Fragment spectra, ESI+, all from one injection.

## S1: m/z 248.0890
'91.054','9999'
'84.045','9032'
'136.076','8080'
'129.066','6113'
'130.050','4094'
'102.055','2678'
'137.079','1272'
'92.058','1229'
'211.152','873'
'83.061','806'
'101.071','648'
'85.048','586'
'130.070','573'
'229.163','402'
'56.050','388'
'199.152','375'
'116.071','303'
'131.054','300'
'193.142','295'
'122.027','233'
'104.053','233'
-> Tentative composition C11H15NNaO4+. Another ion of the same compound would help confirm this. Estimated probability 0.75. Elutes at 116 s.
Annotated peaks: 136.076 = C8H10NO+ | 130.050 = C5H8NO3+ | 102.055 = C4H8NO2+ | 91.054 = C7H7+ | 84.045 = C4H6NO+

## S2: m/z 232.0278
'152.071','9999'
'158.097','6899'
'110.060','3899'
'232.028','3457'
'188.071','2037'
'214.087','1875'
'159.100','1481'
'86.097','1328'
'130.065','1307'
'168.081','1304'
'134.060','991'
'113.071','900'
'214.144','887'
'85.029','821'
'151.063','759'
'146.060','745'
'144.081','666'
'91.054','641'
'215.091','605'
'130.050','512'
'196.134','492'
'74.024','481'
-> Ion C8H10NO5S+, likely [M+H]+ of C8H9NO5S; structure open. Elutes at 117 s.

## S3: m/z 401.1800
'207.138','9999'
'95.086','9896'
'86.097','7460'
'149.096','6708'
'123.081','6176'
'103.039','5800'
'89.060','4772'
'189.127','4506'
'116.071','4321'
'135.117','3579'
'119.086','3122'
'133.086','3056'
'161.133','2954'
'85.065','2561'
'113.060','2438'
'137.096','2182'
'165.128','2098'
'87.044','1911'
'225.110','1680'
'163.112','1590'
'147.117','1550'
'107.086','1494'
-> Small ions: 161.133 C12H17+, 149.096 C10H13O+, 147.117 C11H15+, 135.117 C10H15+, 119.086 C9H11+, 116.071 C5H10NO2+, 113.060 C6H9O2+, 107.086 C8H11+, 103.039 C4H7O3+, 95.086 C7H11+, 89.060 C4H9O2+, 87.044 C4H7O2+, 86.097 C5H12N+. Possible markers: 89.060 (polyethylene glycol unit), 86.097 (leucine or isoleucine immonium). No confident formula. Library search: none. Elutes at 118 s.

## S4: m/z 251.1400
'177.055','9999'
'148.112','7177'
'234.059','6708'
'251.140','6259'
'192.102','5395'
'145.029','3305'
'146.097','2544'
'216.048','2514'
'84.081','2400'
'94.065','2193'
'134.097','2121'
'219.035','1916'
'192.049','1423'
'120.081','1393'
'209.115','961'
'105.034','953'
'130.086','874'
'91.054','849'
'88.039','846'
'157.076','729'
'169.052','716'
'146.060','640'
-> Tentative composition C13H19N2O3+. Estimated probability 0.61. Elutes at 119 s.
Annotated peaks: 251.140 = C13H19N2O3+ (precursor) | 192.102 = C11H14NO2+ (C2H5NO lost) | 177.055 = C10H9O3+ (C3H10N2 lost) | 157.076 = C10H9N2+ (C3H10O3 lost) | 148.112 = C10H14N+ | 146.097 = C10H12N+ | 146.060 = C9H8NO+ | 134.097 = C9H12N+ | 130.086 = C6H12NO2+ | 120.081 = C8H10N+ | 105.034 = C7H5O+ | 94.065 = C6H8N+ | 91.054 = C7H7+ | 88.039 = C3H6NO2+ | 84.081 = C5H10N+

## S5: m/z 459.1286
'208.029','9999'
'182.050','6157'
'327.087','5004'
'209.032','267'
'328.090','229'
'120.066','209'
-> Likely CSc1nc(NC(=O)NC(C(=O)O)C(C)O)c2ncn(C3OC(CO)C(O)C3O)c2n1 (C16H22N6O8S, [M+H]+). Class: Purine nucleosides. Estimated probability 0.74. Elutes at 121 s.
Chance of each structure for C16H22N6O8S [M+H]+: CSc1nc(NC(=O)NC(C(=O)O)C(C)O)c2ncn(C3OC(CO)C(O)C3O)c2n1, p=74% | not listed, p=26%
Annotated peaks: 327.087 = C11H15N6O4S+ | 208.029 = C7H6N5OS+ | 182.050 = C6H8N5S+

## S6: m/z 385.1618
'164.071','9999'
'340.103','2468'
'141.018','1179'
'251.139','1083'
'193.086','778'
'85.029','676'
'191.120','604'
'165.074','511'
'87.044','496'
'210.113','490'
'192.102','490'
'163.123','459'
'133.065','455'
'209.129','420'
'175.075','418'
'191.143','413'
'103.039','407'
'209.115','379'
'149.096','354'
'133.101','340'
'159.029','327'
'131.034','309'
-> Tentative composition C17H25N2O8+. Estimated probability 0.68. Elutes at 124 s.
Annotated peaks: 340.103 = C15H18NO8+ (C2H7N lost) | 251.139 = C13H19N2O3+ | 210.113 = C11H16NO3+ | 209.129 = C11H17N2O2+ | 193.086 = C11H13O3+ | 192.102 = C11H14NO2+ | 191.143 = C13H19O+ | 175.075 = C11H11O2+ | 164.071 = C9H10NO2+ | 163.123 = C10H15N2+ | 141.018 = C6H5O4+ | 133.065 = C9H9O+ | 103.039 = C4H7O3+ | 87.044 = C4H7O2+ | 85.029 = C4H5O2+

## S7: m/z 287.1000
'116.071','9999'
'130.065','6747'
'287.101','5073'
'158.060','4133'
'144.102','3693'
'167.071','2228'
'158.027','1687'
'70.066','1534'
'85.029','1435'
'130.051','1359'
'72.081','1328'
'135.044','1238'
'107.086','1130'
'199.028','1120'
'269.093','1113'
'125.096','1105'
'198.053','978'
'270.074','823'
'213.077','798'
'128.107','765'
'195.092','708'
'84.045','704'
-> Tentative composition C13H16N2NaO4+. This scan alone may not settle the call. Estimated probability 0.66. Elutes at 124 s.
Chance of each structure for C13H16N2O4 [M+Na]+: Phenylacetylglutamine, NC(=O)CCC(NC(=O)Cc1ccccc1)C(=O)O, p=22% | not listed, p=78%
Annotated peaks: 287.101 = C13H16N2NaO4+ (precursor) | 270.074 = C13H13NNaO4+ (NH3 lost) | 198.053 = C10H9NNaO2+ (C3H7NO2 lost) | 195.092 = C13H11N2+ (H5NaO4 lost) | 167.071 = C9H11O3+ | 158.060 = C10H8NO+ | 144.102 = C7H14NO2+ | 135.044 = C8H7O2+ | 130.065 = C9H8N+ | 130.051 = C5H8NO3+ | 128.107 = C7H14NO+ | 125.096 = C8H13O+ | 116.071 = C5H10NO2+ | 107.086 = C8H11+ | 85.029 = C4H5O2+ | 84.045 = C4H6NO+ | 72.081 = C4H10N+ | 70.066 = C4H8N+

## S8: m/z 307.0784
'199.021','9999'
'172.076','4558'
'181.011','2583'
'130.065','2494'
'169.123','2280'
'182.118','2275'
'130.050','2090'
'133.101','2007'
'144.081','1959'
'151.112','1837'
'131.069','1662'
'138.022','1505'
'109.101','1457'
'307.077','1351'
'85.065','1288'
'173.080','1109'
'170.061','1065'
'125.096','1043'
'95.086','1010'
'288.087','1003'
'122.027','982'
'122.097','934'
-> Tentative composition C13H16NaO7+. Another ion of the same compound would help confirm this. Elutes at 126 s.

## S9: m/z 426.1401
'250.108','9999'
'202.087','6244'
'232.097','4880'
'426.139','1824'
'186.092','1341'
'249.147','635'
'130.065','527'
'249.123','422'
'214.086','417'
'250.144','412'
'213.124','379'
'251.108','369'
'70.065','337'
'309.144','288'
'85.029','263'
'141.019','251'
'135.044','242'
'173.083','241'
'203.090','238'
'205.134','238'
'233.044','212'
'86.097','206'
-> Ion C19H24NO10+, likely [M+H]+ of C19H23NO10; structure open. Estimated probability 0.74. Elutes at 128 s.
Annotated peaks: 426.139 = C19H24NO10+ (precursor) | 250.144 = C14H20NO3+ | 250.108 = C13H16NO4+ | 232.097 = C13H14NO3+ | 214.086 = C13H12NO2+ | 202.087 = C12H12NO2+ | 186.092 = C12H12NO+ | 130.065 = C9H8N+

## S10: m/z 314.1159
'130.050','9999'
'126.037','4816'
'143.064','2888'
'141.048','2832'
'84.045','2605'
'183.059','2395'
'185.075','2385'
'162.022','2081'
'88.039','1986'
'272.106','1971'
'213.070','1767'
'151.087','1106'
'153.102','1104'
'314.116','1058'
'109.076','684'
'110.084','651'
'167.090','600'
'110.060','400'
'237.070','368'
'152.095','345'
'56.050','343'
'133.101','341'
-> Ion C13H20N3O4S+, likely [M+H]+ of C13H19N3O4S; structure open. Estimated probability 0.77. Elutes at 129 s.
Annotated peaks: 314.116 = C13H20N3O4S+ (precursor) | 272.106 = C11H18N3O3S+ (C2H2O lost) | 213.070 = C9H13N2O2S+ | 185.075 = C8H13N2OS+ | 183.059 = C8H11N2OS+ | 167.090 = C10H15S+ | 162.022 = C5H8NO3S+ | 153.102 = C8H13N2O+ | 151.087 = C8H11N2O+ | 143.064 = C6H11N2S+ | 141.048 = C6H9N2S+ | 130.050 = C5H8NO3+ | 126.037 = C6H8NS+ | 110.060 = C6H8NO+ | 109.076 = C6H9N2+ | 88.039 = C3H6NO2+ | 84.045 = C4H6NO+

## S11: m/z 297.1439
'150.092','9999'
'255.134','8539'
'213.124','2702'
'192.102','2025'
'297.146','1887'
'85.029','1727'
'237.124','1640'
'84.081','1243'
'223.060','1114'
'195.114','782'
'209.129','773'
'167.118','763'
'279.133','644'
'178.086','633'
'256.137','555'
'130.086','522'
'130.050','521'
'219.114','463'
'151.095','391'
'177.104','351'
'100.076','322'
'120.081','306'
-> Tentative composition C14H21N2O5+. Estimated probability 0.51. Elutes at 129 s.
Annotated peaks: 297.146 = C14H21N2O5+ (precursor) | 279.133 = C14H19N2O4+ (H2O lost) | 255.134 = C12H19N2O4+ (C2H2O lost) | 237.124 = C12H17N2O3+ (C2H4O2 lost) | 223.060 = C11H11O5+ (C3H10N2 lost) | 219.114 = C12H15N2O2+ (C2H6O3 lost) | 213.124 = C10H17N2O3+ (C4H4O2 lost) | 209.129 = C11H17N2O2+ (C3H4O3 lost) | 195.114 = C10H15N2O2+ | 192.102 = C11H14NO2+ | 178.086 = C10H12NO2+ | 167.118 = C9H15N2O+ | 150.092 = C9H12NO+ | 130.086 = C6H12NO2+ | 130.050 = C5H8NO3+ | 85.029 = C4H5O2+ | 84.081 = C5H10N+

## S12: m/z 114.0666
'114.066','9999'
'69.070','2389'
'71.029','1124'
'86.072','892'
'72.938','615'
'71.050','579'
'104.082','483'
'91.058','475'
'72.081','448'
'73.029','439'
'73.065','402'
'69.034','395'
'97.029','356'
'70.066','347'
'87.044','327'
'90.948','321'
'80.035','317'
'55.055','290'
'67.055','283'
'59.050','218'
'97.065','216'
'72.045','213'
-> The ion is C4H8N3O+. Possibly formed in the source. Elutes at 129 s.

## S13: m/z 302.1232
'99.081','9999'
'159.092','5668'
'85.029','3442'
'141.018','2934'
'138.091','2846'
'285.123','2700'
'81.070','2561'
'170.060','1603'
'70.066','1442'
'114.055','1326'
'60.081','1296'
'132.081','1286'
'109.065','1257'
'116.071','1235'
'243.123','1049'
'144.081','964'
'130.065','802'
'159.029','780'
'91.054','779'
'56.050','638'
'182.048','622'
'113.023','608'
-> Tentative composition C13H20NO7+. Estimated probability 0.80. Elutes at 130 s.
Annotated peaks: 243.123 = C12H19O5+ (CHNO2 lost) | 170.060 = C11H8NO+ | 159.029 = C6H7O5+ | 141.018 = C6H5O4+ | 113.023 = C5H5O3+ | 109.065 = C7H9O+ | 99.081 = C6H11O+ | 91.054 = C7H7+ | 85.029 = C4H5O2+ | 81.070 = C6H9+

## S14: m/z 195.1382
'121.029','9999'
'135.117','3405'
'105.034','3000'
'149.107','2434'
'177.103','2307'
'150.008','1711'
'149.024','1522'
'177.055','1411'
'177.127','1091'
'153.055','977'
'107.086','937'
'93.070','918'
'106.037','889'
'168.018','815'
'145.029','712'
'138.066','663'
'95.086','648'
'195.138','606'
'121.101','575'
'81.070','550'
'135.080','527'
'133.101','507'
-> Ion C12H19O2+, likely [M+H]+ of C12H18O2; structure open. Some main peaks are unassigned, so the spectrum may be mixed. Elutes at 132 s.

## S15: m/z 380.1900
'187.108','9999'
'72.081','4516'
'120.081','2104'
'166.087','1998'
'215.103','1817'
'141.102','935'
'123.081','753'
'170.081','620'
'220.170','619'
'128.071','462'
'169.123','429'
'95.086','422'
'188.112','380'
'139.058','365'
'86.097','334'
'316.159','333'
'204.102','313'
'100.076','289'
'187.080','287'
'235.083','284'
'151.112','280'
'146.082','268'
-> Tentative composition C16H30NO9+. This scan alone may not settle the call. Some main peaks are unassigned, so the spectrum may be mixed. Elutes at 133 s.

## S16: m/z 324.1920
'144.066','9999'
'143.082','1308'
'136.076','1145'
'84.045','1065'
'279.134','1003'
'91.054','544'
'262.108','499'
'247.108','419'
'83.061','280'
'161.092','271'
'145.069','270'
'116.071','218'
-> Tentative composition C16H26N3O4+. Another ion of the same compound would help confirm this. Estimated probability 0.85. Elutes at 135 s.
Annotated peaks: 279.134 = C14H19N2O4+ (C2H7N lost) | 247.108 = C13H15N2O3+ (C3H11NO lost) | 144.066 = C6H10NO3+ | 143.082 = C6H11N2O2+ | 136.076 = C8H10NO+ | 91.054 = C7H7+ | 84.045 = C4H6NO+

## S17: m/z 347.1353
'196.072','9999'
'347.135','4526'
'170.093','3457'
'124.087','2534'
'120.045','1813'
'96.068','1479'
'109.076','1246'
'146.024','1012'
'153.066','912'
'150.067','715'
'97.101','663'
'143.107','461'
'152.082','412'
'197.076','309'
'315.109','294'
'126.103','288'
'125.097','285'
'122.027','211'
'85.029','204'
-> Tentative composition C16H19N4O5+. This spectrum alone may not be enough to confirm it. Estimated probability 0.60. Elutes at 139 s.
Annotated peaks: 347.135 = C16H19N4O5+ (precursor) | 196.072 = C8H10N3O3+ | 170.093 = C7H12N3O2+ | 153.066 = C7H9N2O2+ | 152.082 = C7H10N3O+ | 150.067 = C7H8N3O+ | 143.107 = C8H15O2+ | 124.087 = C6H10N3+ | 120.045 = C7H6NO+ | 109.076 = C6H9N2+ | 97.101 = C7H13+

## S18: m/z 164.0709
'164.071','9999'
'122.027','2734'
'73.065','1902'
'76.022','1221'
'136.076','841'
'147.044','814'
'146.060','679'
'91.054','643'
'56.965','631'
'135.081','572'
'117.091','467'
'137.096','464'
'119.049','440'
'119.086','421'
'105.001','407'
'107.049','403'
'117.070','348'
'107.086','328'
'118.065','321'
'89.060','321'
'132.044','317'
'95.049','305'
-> The ion is C9H10NO2+. Elutes at 139 s.

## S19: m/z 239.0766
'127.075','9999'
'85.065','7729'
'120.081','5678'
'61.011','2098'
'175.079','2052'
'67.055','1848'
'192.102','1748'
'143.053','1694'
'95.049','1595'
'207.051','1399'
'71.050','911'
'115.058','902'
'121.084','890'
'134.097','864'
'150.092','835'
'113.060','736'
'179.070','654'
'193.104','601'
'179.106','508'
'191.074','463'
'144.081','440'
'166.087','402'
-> Losses from the precursor: CH4O to 207.051. Small ions: 71.050 C4H7O+. No confident formula. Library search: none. Elutes at 143 s.

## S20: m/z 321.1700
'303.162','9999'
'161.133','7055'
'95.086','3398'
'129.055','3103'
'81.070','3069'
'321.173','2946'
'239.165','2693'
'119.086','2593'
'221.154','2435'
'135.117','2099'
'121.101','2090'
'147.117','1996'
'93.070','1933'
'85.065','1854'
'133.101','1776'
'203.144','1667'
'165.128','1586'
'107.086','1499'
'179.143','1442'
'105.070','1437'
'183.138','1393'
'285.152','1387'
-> Tentative composition C18H25O5+. Estimated probability 0.83. Elutes at 145 s.
Annotated peaks: 321.173 = C18H25O5+ (precursor) | 239.165 = C14H23O3+ (C4H2O2 lost) | 221.154 = C14H21O2+ | 203.144 = C14H19O+ | 183.138 = C11H19O2+ | 179.143 = C12H19O+ | 165.128 = C11H17O+ | 161.133 = C12H17+ | 147.117 = C11H15+ | 135.117 = C10H15+ | 133.101 = C10H13+ | 129.055 = C6H9O3+ | 121.101 = C9H13+ | 119.086 = C9H11+ | 107.086 = C8H11+ | 105.070 = C8H9+ | 95.086 = C7H11+ | 93.070 = C7H9+ | 85.065 = C5H9O+ | 81.070 = C6H9+

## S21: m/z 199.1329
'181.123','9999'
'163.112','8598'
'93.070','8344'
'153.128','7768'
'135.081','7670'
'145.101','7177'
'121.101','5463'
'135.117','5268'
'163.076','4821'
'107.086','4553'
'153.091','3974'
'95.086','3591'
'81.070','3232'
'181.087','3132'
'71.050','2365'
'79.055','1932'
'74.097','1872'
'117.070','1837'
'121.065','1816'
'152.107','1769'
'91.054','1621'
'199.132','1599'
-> Ion C11H19O3+, likely [M+H]+ of C11H18O3; structure open. Estimated probability 0.86. Elutes at 147 s.
Annotated peaks: 199.132 = C11H19O3+ (precursor) | 181.123 = C11H17O2+ (H2O lost) | 163.112 = C11H15O+ (2 H2O lost) | 153.128 = C10H17O+ (CH2O2 lost) | 153.091 = C9H13O2+ (C2H6O lost) | 145.101 = C11H13+ (3 H2O lost) | 135.117 = C10H15+ (CH2O2 + H2O lost) | 135.081 = C9H11O+ (C2H8O2 lost) | 121.101 = C9H13+ (C2H6O3 lost) | 121.065 = C8H9O+ (C3H10O2 lost) | 117.070 = C9H9+ (C2H10O3 lost) | 107.086 = C8H11+ (C3H8O3 lost) | 95.086 = C7H11+ | 93.070 = C7H9+ | 91.054 = C7H7+ | 81.070 = C6H9+ | 79.055 = C6H7+ | 71.050 = C4H7O+

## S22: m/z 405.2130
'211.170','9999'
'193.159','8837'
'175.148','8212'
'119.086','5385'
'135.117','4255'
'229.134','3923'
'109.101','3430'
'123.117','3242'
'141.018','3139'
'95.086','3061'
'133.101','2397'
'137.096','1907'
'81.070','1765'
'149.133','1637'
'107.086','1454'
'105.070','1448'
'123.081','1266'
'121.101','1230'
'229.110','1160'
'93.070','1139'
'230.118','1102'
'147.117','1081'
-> Ion C19H33O9+, likely [M+H]+ of C19H32O9; structure open. Another ion of the same compound would help confirm this. Estimated probability 0.78. Elutes at 148 s.
Annotated peaks: 211.170 = C13H23O2+ | 193.159 = C13H21O+ | 175.148 = C13H19+ | 149.133 = C11H17+ | 147.117 = C11H15+ | 141.018 = C6H5O4+ | 137.096 = C9H13O+ | 135.117 = C10H15+ | 133.101 = C10H13+ | 123.117 = C9H15+ | 123.081 = C8H11O+ | 121.101 = C9H13+ | 119.086 = C9H11+ | 109.101 = C8H13+ | 107.086 = C8H11+ | 105.070 = C8H9+ | 95.086 = C7H11+ | 93.070 = C7H9+ | 81.070 = C6H9+

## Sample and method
Species: Homo sapiens
Instrument: Q Exactive
Extract: methanol
Clinical group: healthy
Method: C18 positive ESI, Q Exactive
Material: urine
Title: Amerindians UrbanizationGradient
